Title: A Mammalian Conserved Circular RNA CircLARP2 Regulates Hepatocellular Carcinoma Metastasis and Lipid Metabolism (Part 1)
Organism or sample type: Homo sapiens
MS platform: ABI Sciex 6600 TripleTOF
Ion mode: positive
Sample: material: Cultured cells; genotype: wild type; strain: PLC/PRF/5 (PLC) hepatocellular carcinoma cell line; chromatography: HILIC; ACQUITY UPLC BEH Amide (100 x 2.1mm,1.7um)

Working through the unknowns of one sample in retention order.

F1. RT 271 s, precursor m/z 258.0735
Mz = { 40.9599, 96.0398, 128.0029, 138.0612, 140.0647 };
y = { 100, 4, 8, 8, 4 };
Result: The ion is C9H17KNO5+. Another ion of the same compound would help confirm this. Some main peaks are unassigned, so the spectrum may be mixed.

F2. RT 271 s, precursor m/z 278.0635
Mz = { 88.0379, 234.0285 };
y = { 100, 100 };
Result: [M+K]+ of C9H13N5O3; a weak lead is Dihydrobiopterin, CC(O)C(O)C1=Nc2c([nH]c(N)nc2=O)NC1 or something close to it. Another ion of the same compound would help confirm this.
Peak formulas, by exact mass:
- 234.0285: C8H9KN3O3+

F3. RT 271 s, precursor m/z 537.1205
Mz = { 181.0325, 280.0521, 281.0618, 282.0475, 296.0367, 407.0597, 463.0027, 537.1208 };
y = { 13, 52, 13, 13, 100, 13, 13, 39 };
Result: Ranked ion formulas (unconfirmed): C22H26NaO14+ (score 0.44, explains 90%). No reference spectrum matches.

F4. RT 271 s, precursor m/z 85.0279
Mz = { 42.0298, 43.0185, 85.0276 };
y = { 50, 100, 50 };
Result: Best ion formula, uncertain: C4H5O2+. May be an in-source fragment.
Peak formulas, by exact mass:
- 85.0276: C4H5O2+ precursor
- 43.0185: C2H3O+

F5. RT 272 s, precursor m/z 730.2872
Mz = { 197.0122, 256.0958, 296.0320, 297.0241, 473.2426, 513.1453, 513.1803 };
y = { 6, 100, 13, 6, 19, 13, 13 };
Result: Ranked ion formulas (unconfirmed): C37H48NO12S+ (score 0.17, explains 100%). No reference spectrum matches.

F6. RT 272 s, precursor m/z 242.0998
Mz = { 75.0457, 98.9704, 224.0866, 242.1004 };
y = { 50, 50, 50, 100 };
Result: Best ion formula, uncertain: C9H17NNaO5+. A better scan would help confirm this.

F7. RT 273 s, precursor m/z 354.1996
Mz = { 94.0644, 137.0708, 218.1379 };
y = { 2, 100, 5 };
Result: Formula: undetermined. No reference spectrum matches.

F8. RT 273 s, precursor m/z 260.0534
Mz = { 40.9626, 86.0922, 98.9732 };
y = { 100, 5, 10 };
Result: Best ion formula, uncertain: C8H15KNO6+. Another ion of the same compound would help confirm this. Some main peaks are unassigned, so the spectrum may be mixed.

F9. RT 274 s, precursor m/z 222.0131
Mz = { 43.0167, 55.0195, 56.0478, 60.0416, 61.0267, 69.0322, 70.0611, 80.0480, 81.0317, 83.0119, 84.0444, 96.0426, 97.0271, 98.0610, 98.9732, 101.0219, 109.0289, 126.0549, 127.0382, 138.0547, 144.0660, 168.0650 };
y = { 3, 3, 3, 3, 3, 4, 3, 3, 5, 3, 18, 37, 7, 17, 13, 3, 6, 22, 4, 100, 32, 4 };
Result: Formula: undetermined. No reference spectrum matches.

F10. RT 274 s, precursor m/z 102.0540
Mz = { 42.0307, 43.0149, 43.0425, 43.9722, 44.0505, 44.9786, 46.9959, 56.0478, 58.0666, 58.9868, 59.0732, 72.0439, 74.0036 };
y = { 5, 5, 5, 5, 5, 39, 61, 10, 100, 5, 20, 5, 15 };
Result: Best ion formula, uncertain: C4H8NO2+. Another ion of the same compound would help confirm this. Some main peaks are unassigned, so the spectrum may be mixed. The spectrum may be mixed.

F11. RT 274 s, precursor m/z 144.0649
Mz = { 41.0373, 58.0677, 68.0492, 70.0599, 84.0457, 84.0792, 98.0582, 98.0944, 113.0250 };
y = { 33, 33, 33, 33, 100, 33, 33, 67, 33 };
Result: Best ion formula, uncertain: C6H10NO3+. A better scan would help confirm this.

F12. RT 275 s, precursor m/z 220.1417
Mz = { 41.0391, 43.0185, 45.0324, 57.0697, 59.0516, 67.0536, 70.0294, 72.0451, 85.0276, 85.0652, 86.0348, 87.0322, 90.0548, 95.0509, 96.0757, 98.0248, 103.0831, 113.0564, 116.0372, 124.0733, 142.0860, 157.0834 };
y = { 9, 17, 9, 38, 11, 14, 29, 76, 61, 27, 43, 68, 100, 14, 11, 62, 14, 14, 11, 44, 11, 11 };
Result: Fragments with one fitting formula: 72.0451 C3H6NO+, 70.0294 C3H4NO+, 57.0697 C4H9+, 45.0324 C2H5O+, 43.0185 C2H3O+, 41.0391 C3H5+. Formula: undetermined. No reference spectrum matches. The spectrum may be mixed.

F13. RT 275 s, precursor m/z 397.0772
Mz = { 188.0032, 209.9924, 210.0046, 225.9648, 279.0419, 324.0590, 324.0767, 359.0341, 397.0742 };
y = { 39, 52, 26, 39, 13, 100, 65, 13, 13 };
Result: Formula: undetermined. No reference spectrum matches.

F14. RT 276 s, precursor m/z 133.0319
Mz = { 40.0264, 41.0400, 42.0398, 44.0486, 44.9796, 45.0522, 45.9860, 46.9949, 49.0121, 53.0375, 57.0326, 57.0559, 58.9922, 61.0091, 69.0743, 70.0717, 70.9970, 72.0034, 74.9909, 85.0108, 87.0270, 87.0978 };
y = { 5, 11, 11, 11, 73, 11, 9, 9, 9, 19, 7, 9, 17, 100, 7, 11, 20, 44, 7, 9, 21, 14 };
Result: Likely formula C5H8O2S ([M+H]+, ion C5H9O2S+).
Peak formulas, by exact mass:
- 87.0270: C4H7S+
- 85.0108: C4H5S+
- 74.9909: C2H3OS+
- 61.0091: C2H5S+
- 57.0326: C3H5O+
- 53.0375: C4H5+
- 46.9949: CH3S+
- 44.9796: CHS+

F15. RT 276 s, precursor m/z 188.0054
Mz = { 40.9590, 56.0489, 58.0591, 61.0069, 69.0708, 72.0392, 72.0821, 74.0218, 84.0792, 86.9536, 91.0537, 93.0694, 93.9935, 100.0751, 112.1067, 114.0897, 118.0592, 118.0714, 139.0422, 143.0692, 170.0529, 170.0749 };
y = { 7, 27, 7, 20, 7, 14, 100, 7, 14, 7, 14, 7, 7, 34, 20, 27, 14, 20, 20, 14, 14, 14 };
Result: Formula: undetermined. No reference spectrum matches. The spectrum may be mixed.

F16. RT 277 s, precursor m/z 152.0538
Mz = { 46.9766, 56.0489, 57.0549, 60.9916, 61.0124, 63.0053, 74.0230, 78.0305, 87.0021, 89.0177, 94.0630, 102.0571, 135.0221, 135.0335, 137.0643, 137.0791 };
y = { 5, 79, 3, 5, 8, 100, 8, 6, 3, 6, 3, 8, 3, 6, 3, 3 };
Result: Fragments with one fitting formula: 74.0230 C2H4NO2+. Formula: undetermined. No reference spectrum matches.

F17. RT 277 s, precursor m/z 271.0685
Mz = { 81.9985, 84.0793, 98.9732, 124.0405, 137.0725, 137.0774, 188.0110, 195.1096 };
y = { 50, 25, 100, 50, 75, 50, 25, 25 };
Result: Best ion formula, uncertain: C9H16KN2O5+. Another ion of the same compound would help confirm this. Some main peaks are unassigned, so the spectrum may be mixed.

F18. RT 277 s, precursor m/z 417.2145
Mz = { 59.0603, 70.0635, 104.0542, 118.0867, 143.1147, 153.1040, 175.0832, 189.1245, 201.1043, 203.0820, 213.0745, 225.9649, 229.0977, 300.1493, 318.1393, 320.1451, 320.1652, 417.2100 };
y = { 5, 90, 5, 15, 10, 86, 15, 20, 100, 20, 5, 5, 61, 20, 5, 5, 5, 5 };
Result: Fragments with one fitting formula: 118.0867 C5H12NO2+, 59.0603 C2H7N2+. Formula: undetermined. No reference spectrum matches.

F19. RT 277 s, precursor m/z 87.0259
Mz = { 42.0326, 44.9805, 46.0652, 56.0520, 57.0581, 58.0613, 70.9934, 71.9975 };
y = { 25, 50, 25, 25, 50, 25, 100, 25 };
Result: Best ion formula, uncertain: C4H7S+. May be an in-source fragment. Some main peaks are unassigned, so the spectrum may be mixed.

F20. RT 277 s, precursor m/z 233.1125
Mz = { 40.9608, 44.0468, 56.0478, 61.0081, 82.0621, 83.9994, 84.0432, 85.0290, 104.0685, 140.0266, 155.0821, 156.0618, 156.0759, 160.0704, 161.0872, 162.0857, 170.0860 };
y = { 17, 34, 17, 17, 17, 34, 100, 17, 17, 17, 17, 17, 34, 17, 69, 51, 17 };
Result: Best ion formula, uncertain: C9H17N2O5+. Some main peaks are unassigned, so the spectrum may be mixed. The spectrum may be mixed.

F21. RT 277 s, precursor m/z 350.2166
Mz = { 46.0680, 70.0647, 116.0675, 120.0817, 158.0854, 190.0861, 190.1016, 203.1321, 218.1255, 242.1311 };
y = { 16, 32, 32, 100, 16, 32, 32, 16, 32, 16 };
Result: Fragments with one fitting formula: 120.0817 C8H10N+, 70.0647 C4H8N+. Formula: undetermined. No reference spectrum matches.

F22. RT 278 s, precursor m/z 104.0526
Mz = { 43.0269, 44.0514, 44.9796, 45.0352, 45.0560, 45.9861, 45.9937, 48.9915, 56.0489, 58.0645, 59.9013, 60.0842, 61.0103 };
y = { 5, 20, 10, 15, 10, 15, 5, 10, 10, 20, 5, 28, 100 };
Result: Best ion formula, uncertain: C4H10NS+. This spectrum alone may not be enough to confirm it.
Chance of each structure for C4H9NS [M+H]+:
- 11% CSCCC=N (in silico)
- 5% 1-(methylsulfanylmethyl)aziridine, CSCN1CC1
- 5% N-(methylsulfanylmethyl)ethenamine, C=CNCSC
- 79% none of these
Peak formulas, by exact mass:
- 61.0103: C2H5S+
- 58.0645: C3H8N+
- 56.0489: C3H6N+
- 44.9796: CHS+
